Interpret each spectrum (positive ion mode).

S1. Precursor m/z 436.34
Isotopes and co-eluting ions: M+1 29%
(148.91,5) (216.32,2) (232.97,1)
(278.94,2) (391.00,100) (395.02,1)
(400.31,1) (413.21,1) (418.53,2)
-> Tentative composition C26H46NO4+. The call may need more than this one scan. Retention 13.5 min. Collision energy 35.

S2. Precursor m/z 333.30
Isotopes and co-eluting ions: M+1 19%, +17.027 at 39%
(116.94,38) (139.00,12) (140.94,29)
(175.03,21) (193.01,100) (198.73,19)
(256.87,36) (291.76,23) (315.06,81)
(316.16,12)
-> Tentative composition C19H41O4+. The call may need more than this one scan. Retention 13.5 min. Collision energy 35.

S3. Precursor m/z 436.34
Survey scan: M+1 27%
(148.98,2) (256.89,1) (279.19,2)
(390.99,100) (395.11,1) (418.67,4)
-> Tentative composition C26H46NO4+. The call may need more than this one scan. Retention 13.5 min. Collision energy 35.

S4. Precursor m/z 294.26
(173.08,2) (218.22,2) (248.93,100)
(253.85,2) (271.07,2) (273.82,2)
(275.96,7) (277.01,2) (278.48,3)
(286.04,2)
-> Tentative composition C15H36NO4+. The call may need more than this one scan. Retention 13.8 min. Collision energy 35.

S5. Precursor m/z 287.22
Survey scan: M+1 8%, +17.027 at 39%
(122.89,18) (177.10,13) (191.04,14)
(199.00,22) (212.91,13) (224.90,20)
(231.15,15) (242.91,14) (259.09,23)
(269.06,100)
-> Tentative composition C16H31O4+. The call may need more than this one scan. Retention 13.8 min. Collision energy 35.

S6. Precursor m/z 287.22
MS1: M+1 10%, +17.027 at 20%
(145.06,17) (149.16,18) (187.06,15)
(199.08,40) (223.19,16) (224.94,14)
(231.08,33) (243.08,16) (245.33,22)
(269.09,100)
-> Tentative composition C16H31O4+. The call may need more than this one scan. Retention 13.9 min. Collision energy 35.

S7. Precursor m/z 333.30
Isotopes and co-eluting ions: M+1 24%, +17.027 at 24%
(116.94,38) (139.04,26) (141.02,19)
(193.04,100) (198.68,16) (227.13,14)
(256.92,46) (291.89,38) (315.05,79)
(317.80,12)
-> Tentative composition C19H41O4+. The call may need more than this one scan. Retention 13.9 min. Collision energy 35.

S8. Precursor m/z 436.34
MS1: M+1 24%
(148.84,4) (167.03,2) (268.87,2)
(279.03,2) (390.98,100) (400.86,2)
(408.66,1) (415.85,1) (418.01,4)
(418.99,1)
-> Tentative composition C26H46NO4+. The call may need more than this one scan. Retention 14.0 min. Collision energy 35.

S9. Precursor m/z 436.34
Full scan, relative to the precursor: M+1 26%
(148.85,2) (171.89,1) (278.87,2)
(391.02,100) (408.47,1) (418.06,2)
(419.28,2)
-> Tentative composition C26H46NO4+. The call may need more than this one scan. Retention 14.1 min. Collision energy 35.

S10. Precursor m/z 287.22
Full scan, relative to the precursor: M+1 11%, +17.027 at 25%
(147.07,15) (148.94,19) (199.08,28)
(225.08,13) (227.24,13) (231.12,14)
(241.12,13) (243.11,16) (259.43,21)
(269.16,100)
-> Tentative composition C16H31O4+. The call may need more than this one scan. Retention 14.2 min. Collision energy 35.

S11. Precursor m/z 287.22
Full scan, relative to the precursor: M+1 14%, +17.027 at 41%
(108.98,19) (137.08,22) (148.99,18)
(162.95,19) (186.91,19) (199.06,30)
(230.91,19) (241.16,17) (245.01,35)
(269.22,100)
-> Tentative composition C16H31O4+. The call may need more than this one scan. Retention 14.3 min. Collision energy 35.

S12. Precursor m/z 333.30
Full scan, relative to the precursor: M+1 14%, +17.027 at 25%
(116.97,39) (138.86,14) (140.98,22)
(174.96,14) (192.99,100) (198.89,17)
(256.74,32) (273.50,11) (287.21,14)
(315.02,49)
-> Tentative composition C19H41O4+. The call may need more than this one scan. Retention 14.3 min. Collision energy 35.

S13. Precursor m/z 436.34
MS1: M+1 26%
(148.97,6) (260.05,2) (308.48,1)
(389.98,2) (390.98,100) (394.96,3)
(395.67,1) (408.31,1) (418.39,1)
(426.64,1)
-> Tentative composition C26H46NO4+. The call may need more than this one scan. Retention 14.5 min. Collision energy 35.

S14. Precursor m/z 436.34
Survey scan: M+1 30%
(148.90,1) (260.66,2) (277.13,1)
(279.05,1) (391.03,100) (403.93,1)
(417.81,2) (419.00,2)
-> Tentative composition C26H46NO4+. The call may need more than this one scan. Retention 14.5 min. Collision energy 35.

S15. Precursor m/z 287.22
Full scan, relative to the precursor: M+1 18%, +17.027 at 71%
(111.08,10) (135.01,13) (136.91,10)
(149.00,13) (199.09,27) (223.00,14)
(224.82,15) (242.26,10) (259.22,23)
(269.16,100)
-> Tentative composition C16H31O4+. The call may need more than this one scan. Retention 14.7 min. Collision energy 35.

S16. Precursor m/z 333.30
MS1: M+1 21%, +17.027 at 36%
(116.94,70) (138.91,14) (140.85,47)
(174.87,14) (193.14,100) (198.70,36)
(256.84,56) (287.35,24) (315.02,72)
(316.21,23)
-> Tentative composition C19H41O4+. The call may need more than this one scan. Retention 14.8 min. Collision energy 35.

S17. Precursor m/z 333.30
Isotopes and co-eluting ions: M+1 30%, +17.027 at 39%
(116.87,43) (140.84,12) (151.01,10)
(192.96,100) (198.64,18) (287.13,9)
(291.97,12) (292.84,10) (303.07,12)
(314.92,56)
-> Tentative composition C19H41O4+. The call may need more than this one scan. Retention 14.8 min. Collision energy 35.

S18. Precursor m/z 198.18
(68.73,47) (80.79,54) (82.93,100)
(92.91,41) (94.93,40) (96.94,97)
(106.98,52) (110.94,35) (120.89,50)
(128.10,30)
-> Tentative composition C12H24NO+. The call may need more than this one scan. Retention 14.9 min. Collision energy 35.

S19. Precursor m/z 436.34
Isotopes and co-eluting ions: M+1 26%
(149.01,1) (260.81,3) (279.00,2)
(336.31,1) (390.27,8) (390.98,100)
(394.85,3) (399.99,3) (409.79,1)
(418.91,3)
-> Tentative composition C26H46NO4+. The call may need more than this one scan. Retention 14.9 min. Collision energy 35.

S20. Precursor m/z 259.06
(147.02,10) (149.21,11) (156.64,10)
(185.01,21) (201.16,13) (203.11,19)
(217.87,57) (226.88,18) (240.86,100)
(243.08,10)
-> Tentative composition C14H11O5+. The call may need more than this one scan. Retention 14.9 min. Collision energy 35.

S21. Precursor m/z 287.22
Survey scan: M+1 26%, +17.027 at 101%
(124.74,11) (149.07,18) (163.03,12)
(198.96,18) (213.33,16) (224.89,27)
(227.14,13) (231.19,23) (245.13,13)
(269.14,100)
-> Tentative composition C16H31O4+. The call may need more than this one scan. Retention 15.2 min. Collision energy 35.

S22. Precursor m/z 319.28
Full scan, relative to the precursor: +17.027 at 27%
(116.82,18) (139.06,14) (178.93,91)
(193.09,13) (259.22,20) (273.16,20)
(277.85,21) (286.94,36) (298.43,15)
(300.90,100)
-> Tentative composition C18H39O4+. The call may need more than this one scan. Retention 15.2 min. Collision energy 35.

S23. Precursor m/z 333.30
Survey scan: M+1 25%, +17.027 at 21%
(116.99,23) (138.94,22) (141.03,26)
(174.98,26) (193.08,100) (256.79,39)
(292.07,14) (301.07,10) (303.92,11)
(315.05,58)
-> Tentative composition C19H41O4+. The call may need more than this one scan. Retention 15.2 min. Collision energy 35.

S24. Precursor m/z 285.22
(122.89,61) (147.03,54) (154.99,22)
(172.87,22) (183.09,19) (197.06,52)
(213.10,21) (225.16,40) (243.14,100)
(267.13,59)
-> Tentative composition C20H29O+. The call may need more than this one scan. Retention 15.2 min. Collision energy 35.

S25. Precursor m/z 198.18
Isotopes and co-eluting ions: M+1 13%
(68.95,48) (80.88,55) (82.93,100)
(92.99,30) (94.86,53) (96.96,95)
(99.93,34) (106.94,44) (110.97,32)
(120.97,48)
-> Tentative composition C12H24NO+. The call may need more than this one scan. Retention 15.3 min. Collision energy 35.

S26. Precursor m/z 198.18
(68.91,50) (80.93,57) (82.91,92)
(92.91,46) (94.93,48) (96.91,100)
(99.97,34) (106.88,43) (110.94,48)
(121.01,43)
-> Tentative composition C12H24NO+. The call may need more than this one scan. Retention 15.3 min. Collision energy 35.

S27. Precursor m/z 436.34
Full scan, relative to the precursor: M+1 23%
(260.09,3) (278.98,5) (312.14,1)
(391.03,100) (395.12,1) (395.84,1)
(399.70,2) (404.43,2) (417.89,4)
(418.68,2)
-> Tentative composition C26H46NO4+. The call may need more than this one scan. Retention 15.4 min. Collision energy 35.

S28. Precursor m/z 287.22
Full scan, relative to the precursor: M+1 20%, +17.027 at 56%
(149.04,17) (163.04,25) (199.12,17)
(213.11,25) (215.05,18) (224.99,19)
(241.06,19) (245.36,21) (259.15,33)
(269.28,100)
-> Tentative composition C16H31O4+. The call may need more than this one scan. Retention 15.6 min. Collision energy 35.

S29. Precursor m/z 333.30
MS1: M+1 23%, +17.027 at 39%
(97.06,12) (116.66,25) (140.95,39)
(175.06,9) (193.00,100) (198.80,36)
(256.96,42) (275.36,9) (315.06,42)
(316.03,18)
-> Tentative composition C19H41O4+. The call may need more than this one scan. Retention 15.6 min. Collision energy 35.

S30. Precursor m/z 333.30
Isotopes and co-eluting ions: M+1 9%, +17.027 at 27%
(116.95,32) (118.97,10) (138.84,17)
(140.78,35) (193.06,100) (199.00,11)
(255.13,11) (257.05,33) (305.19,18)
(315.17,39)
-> Tentative composition C19H41O4+. The call may need more than this one scan. Retention 15.7 min. Collision energy 35.

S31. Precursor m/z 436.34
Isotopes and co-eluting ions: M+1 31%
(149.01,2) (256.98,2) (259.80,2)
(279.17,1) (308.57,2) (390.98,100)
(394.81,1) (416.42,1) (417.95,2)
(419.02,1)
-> Tentative composition C26H46NO4+. The call may need more than this one scan. Retention 15.9 min. Collision energy 35.

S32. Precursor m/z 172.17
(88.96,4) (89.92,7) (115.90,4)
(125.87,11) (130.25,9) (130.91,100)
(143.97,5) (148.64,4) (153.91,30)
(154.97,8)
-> Tentative composition C10H22NO+. The call may need more than this one scan. Retention 15.9 min. Collision energy 35.

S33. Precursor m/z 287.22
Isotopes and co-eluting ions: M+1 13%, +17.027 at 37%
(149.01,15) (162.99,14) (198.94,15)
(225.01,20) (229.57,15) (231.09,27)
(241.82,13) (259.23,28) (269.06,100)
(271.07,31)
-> Tentative composition C16H31O4+. The call may need more than this one scan. Retention 16.0 min. Collision energy 35.

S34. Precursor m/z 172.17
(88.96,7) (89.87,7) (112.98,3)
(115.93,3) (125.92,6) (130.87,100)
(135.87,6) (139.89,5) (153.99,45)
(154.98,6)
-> Tentative composition C10H22NO+. The call may need more than this one scan. The spectrum may be mixed. Retention 16.0 min. Collision energy 35.

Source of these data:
MS platform: LTQ-FT (Thermo Fisher Scientific)
Sample: blank or medium control
Study: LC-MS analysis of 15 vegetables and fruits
